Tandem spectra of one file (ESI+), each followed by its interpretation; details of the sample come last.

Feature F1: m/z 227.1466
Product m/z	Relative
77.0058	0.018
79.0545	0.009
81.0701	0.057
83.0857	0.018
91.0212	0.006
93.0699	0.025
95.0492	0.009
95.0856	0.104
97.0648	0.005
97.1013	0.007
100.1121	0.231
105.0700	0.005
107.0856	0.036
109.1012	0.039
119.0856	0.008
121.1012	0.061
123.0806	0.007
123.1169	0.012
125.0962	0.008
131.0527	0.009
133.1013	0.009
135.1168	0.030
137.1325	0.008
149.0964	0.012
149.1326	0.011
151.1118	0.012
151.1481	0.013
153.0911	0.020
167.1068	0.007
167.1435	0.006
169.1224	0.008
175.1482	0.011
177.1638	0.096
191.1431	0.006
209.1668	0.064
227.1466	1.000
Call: Ion C13H23OS+, likely [M+H]+ of C13H22OS; structure open. A better scan would help confirm this. It comes off at 8.6 min.
Fragment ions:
77.0058 C2H5OS+
79.0545 C6H7+
81.0701 C6H9+
83.0857 C6H11+
93.0699 C7H9+
95.0856 C7H11+
107.0856 C8H11+
109.1012 C8H13+
121.1012 C9H13+
123.1169 C9H15+
133.1013 C10H13+ loss of C3H10OS
135.1168 C10H15+ loss of C3H8OS
149.0964 C10H13O+ loss of C3H10S
149.1326 C11H17+ loss of C2H6OS
151.1118 C10H15O+ loss of C3H8S
151.1481 C11H19+ loss of C2H4OS
175.1482 C13H19+ loss of H4OS
177.1638 C13H21+ loss of H2OS
227.1466 C13H23OS+ (precursor)

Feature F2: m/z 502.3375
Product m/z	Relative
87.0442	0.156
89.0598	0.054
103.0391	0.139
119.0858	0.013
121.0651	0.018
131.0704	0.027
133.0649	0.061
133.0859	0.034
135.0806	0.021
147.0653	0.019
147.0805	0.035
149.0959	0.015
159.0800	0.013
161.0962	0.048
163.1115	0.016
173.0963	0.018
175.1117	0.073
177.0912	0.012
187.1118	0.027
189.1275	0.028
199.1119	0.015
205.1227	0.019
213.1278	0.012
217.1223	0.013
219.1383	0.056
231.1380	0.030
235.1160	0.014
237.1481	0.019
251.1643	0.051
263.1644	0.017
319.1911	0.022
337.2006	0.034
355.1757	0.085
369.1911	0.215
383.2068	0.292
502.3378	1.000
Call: Low-mass fragments fit 163.1115 C11H15O+, 149.0959 C10H13O+, 147.0653 C6H11O4+, 135.0806 C9H11O+, 133.0859 C6H13O3+, 131.0704 C6H11O3+, 121.0651 C8H9O+, 103.0391 C4H7O3+, 89.0598 C4H9O2+, 87.0442 C4H7O2+. It comes off at 9.1 min.

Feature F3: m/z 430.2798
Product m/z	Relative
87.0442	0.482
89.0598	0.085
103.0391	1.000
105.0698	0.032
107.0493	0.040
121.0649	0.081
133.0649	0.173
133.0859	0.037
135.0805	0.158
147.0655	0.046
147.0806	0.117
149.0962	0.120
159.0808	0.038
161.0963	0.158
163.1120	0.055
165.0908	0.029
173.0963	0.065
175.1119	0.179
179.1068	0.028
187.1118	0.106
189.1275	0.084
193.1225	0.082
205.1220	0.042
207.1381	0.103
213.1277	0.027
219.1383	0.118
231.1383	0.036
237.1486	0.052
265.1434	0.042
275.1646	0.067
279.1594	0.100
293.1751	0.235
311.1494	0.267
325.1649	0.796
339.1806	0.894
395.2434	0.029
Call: Best ion formula, uncertain: C22H40NO7+. It comes off at 9.1 min.
Fragment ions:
87.0442 C4H7O2+
89.0598 C4H9O2+
103.0391 C4H7O3+
121.0649 C8H9O+
133.0649 C9H9O+
135.0805 C9H11O+
147.0655 C6H11O4+
147.0806 C10H11O+
149.0962 C10H13O+
161.0963 C11H13O+
163.1120 C11H15O+
173.0963 C12H13O+
175.1119 C12H15O+
187.1118 C13H15O+
189.1275 C13H17O+
193.1225 C12H17O2+
205.1220 C13H17O2+
207.1381 C13H19O2+
219.1383 C14H19O2+
237.1486 C14H21O3+

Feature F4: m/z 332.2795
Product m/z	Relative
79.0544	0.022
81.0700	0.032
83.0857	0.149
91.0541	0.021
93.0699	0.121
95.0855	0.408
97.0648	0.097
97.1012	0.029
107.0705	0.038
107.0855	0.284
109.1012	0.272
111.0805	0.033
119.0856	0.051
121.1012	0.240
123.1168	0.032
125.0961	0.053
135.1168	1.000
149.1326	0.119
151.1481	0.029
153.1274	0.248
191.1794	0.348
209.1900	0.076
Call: Ion C18H38NO4+, likely [M+NH4]+ of C18H34O4; structure open. It comes off at 9.7 min.
Fragment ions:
83.0857 C6H11+
93.0699 C7H9+
95.0855 C7H11+
97.0648 C6H9O+
107.0855 C8H11+
109.1012 C8H13+
119.0856 C9H11+
121.1012 C9H13+
125.0961 C8H13O+
135.1168 C10H15+
149.1326 C11H17+
153.1274 C10H17O+
Chance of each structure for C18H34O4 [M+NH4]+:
CC(C)CC(C)(C#CC(C)(CC(C)C)OCCO)OCCO 0.29
other 0.71

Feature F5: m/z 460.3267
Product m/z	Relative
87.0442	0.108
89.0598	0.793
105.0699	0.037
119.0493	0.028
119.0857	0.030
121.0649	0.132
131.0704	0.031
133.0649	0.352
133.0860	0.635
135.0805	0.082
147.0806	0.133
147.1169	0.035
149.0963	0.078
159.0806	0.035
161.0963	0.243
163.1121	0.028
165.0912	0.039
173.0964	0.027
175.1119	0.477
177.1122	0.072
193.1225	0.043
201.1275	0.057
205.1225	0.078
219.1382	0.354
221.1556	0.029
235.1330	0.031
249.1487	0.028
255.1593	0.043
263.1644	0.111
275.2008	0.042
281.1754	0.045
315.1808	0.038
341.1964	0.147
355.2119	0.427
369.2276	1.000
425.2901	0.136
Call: Ion C24H46NO7+, likely [M+NH4]+ of C24H42O7; structure open. Likely class: Benzene and substituted derivatives. It comes off at 9.0 min.
Fragment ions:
87.0442 C4H7O2+
121.0649 C8H9O+
133.0649 C9H9O+
135.0805 C9H11O+
147.0806 C10H11O+
149.0963 C10H13O+
161.0963 C11H13O+
175.1119 C12H15O+
193.1225 C12H17O2+
201.1275 C14H17O+
205.1225 C13H17O2+
219.1382 C14H19O2+
255.1593 C14H23O4+
425.2901 C24H41O6+ loss of H2O + NH3

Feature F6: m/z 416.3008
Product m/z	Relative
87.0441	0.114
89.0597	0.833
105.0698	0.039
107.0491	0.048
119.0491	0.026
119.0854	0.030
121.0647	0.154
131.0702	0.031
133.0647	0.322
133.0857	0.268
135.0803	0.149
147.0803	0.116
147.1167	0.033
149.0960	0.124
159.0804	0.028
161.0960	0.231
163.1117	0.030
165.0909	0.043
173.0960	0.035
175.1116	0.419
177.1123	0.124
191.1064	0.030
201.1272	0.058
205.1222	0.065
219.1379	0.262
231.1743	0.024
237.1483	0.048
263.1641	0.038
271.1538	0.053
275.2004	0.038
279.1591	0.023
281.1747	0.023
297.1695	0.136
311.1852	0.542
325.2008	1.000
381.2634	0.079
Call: Ion C22H42NO6+, likely [M+NH4]+ of C22H38O6; structure open. It comes off at 8.8 min.
Fragment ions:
87.0441 C4H7O2+
107.0491 C7H7O+
121.0647 C8H9O+
133.0647 C9H9O+
135.0803 C9H11O+
147.0803 C10H11O+
149.0960 C10H13O+
161.0960 C11H13O+
165.0909 C10H13O2+
175.1116 C12H15O+
201.1272 C14H17O+
205.1222 C13H17O2+
219.1379 C14H19O2+
271.1538 C14H23O5+
381.2634 C22H37O5+ loss of H2O + NH3

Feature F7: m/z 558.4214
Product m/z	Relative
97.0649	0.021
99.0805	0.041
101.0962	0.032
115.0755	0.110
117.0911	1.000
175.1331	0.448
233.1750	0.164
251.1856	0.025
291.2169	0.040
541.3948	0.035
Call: [M+NH4]+ of C27H56O10; best candidate, uncertain: PPG (9), CC(O)COC(C)COC(C)COC(C)COC(C)COC(C)COC(C)COC(C)COC(C)CO. It comes off at 8.5 min.
Fragment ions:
99.0805 C6H11O+
115.0755 C6H11O2+
117.0911 C6H13O2+
175.1331 C9H19O3+
233.1750 C12H25O4+
291.2169 C15H31O5+
Chance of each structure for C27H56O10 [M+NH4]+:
PPG (9), CC(O)COC(C)COC(C)COC(C)COC(C)COC(C)COC(C)COC(C)COC(C)CO 0.67
other 0.33

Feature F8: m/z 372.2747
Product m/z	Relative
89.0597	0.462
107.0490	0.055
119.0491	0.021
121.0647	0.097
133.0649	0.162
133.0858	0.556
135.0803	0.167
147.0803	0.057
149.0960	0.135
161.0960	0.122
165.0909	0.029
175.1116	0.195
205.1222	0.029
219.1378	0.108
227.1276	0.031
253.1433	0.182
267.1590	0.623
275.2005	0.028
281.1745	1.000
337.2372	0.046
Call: Ion C20H38NO5+, likely [M+NH4]+ of C20H34O5; structure open. Some main peaks are unassigned, so the spectrum may be mixed. It comes off at 8.8 min.

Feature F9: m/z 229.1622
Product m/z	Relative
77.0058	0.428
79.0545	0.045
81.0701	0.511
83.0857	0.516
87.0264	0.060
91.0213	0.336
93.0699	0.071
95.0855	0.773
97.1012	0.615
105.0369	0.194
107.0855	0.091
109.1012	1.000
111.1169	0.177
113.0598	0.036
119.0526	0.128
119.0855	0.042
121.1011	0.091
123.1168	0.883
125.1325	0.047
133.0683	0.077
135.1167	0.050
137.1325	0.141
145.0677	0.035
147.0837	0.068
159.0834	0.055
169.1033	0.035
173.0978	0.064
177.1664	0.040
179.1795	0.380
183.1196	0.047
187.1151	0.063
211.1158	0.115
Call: Tentative formulas, best first: C13H25OS+ 0.85. If right, neutral C13H24OS, [M+H]+. Assuming C13H25OS+: peaks explained: 187.1151 C10H19OS+, 183.1196 C11H19S+, 179.1795 C13H23+, 159.0834 C8H15OS+, 147.0837 C7H15OS+, 137.1325 C10H17+, 135.1167 C10H15+, 133.0683 C6H13OS+, 125.1325 C9H17+, 123.1168 C9H15+, 121.1011 C9H13+, 119.0855 C9H11+, 119.0526 C5H11OS+, 111.1169 C8H15+, 109.1012 C8H13+, 107.0855 C8H11+, 105.0369 C4H9OS+, 97.1012 C7H13+, 95.0855 C7H11+, 93.0699 C7H9+, 91.0213 C3H7OS+, 87.0264 C4H7S+, 83.0857 C6H11+, 81.0701 C6H9+, 79.0545 C6H7+, 77.0058 C2H5OS+. It comes off at 9.2 min.

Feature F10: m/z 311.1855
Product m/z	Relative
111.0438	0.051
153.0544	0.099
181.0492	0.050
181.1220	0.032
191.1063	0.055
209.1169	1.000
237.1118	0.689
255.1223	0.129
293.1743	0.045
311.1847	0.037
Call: Best ion formula, uncertain: C17H27O5+. It comes off at 9.3 min.
Fragment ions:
111.0438 C6H7O2+
153.0544 C8H9O3+
181.0492 C9H9O4+
191.1063 C12H15O2+
209.1169 C12H17O3+
237.1118 C13H17O4+ loss of C4H10O
255.1223 C13H19O5+ loss of C4H8
293.1743 C17H25O4+ loss of H2O
311.1847 C17H27O5+ (precursor)

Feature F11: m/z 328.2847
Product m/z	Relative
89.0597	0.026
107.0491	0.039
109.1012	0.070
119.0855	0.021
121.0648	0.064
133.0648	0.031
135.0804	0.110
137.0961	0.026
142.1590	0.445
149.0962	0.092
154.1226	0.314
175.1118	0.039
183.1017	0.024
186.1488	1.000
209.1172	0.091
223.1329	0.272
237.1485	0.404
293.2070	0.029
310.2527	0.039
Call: Best ion formula, uncertain: C19H38NO3+. It comes off at 8.8 min.
Fragment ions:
109.1012 C8H13+
121.0648 C8H9O+
135.0804 C9H11O+
142.1590 C9H20N+
149.0962 C10H13O+
154.1226 C9H16NO+
186.1488 C10H20NO2+

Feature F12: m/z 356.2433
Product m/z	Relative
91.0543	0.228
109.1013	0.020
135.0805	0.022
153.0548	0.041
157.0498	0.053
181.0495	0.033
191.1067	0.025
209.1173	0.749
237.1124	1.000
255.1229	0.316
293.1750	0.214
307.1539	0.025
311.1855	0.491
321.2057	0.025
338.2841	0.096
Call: Ion C19H34NO5+, likely [M+NH4]+ of C19H30O5; structure open. It comes off at 9.4 min.
Fragment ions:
91.0543 C7H7+
153.0548 C8H9O3+
157.0498 C7H9O4+
209.1173 C12H17O3+
255.1229 C13H19O5+
293.1750 C17H25O4+ loss of C2H9NO
311.1855 C17H27O5+ loss of C2H7N

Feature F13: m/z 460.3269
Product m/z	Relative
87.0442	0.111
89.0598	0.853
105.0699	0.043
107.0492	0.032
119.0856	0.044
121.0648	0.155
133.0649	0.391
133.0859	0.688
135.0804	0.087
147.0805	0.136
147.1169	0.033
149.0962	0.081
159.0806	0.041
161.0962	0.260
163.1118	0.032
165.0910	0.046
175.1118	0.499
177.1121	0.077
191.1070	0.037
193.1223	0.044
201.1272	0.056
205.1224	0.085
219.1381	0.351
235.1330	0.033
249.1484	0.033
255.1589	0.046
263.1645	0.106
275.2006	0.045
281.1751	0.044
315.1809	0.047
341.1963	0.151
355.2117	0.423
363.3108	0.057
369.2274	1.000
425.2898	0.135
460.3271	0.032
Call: Ion C24H46NO7+, likely [M+NH4]+ of C24H42O7; structure open. Likely class: Benzene and substituted derivatives. It comes off at 9.1 min.
Fragment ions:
87.0442 C4H7O2+
105.0699 C8H9+
119.0856 C9H11+
121.0648 C8H9O+
133.0649 C9H9O+
135.0804 C9H11O+
147.0805 C10H11O+
149.0962 C10H13O+
159.0806 C11H11O+
161.0962 C11H13O+
165.0910 C10H13O2+
175.1118 C12H15O+
193.1223 C12H17O2+
201.1272 C14H17O+
205.1224 C13H17O2+
219.1381 C14H19O2+
255.1589 C14H23O4+
315.1809 C16H27O6+
363.3108 C20H43O5+ loss of C4H3NO2
425.2898 C24H41O6+ loss of H2O + NH3
460.3271 C24H46NO7+ (precursor)

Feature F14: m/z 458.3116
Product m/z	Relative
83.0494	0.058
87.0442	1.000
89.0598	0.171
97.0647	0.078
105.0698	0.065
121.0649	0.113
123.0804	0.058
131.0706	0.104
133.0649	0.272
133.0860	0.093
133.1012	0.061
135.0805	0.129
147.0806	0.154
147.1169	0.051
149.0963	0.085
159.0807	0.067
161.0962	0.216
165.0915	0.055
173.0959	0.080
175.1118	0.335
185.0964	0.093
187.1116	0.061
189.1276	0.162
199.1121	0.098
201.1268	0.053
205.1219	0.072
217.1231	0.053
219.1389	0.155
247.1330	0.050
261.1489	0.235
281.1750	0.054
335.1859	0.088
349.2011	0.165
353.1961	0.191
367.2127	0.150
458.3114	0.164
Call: Ion C24H44NO7+, likely [M+NH4]+ of C24H40O7; structure open. A better scan would help confirm this. It comes off at 8.4 min.
Fragment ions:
83.0494 C5H7O+
87.0442 C4H7O2+
97.0647 C6H9O+
105.0698 C8H9+
121.0649 C8H9O+
123.0804 C8H11O+
131.0706 C6H11O3+
133.0649 C9H9O+
133.1012 C10H13+
135.0805 C9H11O+
147.0806 C10H11O+
147.1169 C11H15+
149.0963 C10H13O+
159.0807 C11H11O+
161.0962 C11H13O+
165.0915 C10H13O2+
173.0959 C12H13O+
175.1118 C12H15O+
185.0964 C13H13O+
187.1116 C13H15O+
189.1276 C13H17O+
199.1121 C14H15O+
201.1268 C14H17O+
205.1219 C13H17O2+
217.1231 C14H17O2+
219.1389 C14H19O2+
247.1330 C15H19O3+
281.1750 C16H25O4+
458.3114 C24H44NO7+ (precursor)

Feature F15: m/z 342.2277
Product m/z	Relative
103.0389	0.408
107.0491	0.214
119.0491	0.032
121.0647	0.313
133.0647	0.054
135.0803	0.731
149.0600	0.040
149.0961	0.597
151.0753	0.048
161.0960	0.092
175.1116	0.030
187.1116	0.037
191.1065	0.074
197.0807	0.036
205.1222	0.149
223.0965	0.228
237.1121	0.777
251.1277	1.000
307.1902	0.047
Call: Best ion formula, uncertain: C18H32NO5+. Another ion of the same compound would help confirm this. It comes off at 8.8 min.
Fragment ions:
103.0389 C4H7O3+
107.0491 C7H7O+
121.0647 C8H9O+
133.0647 C9H9O+
135.0803 C9H11O+
149.0600 C9H9O2+
149.0961 C10H13O+
151.0753 C9H11O2+
161.0960 C11H13O+
307.1902 C18H27O4+ loss of H2O + NH3

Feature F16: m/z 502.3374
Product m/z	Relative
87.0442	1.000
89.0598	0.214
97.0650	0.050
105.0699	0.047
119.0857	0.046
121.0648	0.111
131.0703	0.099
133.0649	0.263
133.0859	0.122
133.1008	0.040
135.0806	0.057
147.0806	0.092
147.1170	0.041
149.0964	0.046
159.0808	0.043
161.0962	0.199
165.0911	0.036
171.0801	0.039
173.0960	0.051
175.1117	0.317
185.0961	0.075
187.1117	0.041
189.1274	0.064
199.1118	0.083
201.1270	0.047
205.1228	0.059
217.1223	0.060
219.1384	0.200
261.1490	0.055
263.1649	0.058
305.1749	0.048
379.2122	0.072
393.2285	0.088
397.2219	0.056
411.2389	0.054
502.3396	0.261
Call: Ion C26H48NO8+, likely [M+NH4]+ of C26H44O8; structure open. It comes off at 8.7 min.
Fragment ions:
87.0442 C4H7O2+
89.0598 C4H9O2+
97.0650 C6H9O+
105.0699 C8H9+
119.0857 C9H11+
121.0648 C8H9O+
131.0703 C6H11O3+
133.0649 C9H9O+
133.0859 C6H13O3+
133.1008 C10H13+
135.0806 C9H11O+
147.0806 C10H11O+
147.1170 C11H15+
149.0964 C10H13O+
159.0808 C11H11O+
161.0962 C11H13O+
173.0960 C12H13O+
175.1117 C12H15O+
185.0961 C13H13O+
187.1117 C13H15O+
189.1274 C13H17O+
199.1118 C14H15O+
201.1270 C14H17O+
205.1228 C13H17O2+
217.1223 C14H17O2+
219.1384 C14H19O2+
261.1490 C16H21O3+
263.1649 C16H23O3+
502.3396 C26H48NO8+ (precursor)

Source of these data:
Source given for the study: environmental samples
Mass spectrometer: Q Exactive
Study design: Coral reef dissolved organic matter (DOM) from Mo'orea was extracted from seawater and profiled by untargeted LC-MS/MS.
Material: seawater DOM (PPL extract)
Setting: coral reef, Mo'orea
Method: Q Exactive LC-MS/MS, PPL extract
Study: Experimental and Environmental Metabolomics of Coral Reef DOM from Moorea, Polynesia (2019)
